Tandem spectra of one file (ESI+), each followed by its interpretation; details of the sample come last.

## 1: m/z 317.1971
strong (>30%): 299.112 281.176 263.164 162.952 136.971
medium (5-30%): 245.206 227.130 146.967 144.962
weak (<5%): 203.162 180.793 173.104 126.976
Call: Neutral losses: 2 H2O to 281.176, 3 H2O to 263.164. No confident formula. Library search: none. RT = 49.5 min CE 35.

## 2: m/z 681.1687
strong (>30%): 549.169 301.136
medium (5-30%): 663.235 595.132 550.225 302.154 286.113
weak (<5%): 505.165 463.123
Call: No confident formula. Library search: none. RT = 51.3 min CE 35.

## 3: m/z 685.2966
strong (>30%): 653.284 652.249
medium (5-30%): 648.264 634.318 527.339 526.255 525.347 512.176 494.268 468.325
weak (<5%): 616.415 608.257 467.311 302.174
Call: Tentative formulas, best first: C27H49N4O14S+ (85% of fragment height). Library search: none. RT = 48.7 min CE 35.

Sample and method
Listed for the study as a whole: Petroselinum crispum, blank sample
Acquired on: LTQ-FT (Thermo Fisher Scientific)
Run details: treatment: cultivation shelf grown, 15N labeled; tissue: shoot; cultivar: Paramount
Project: LC-MS analysis of parsley
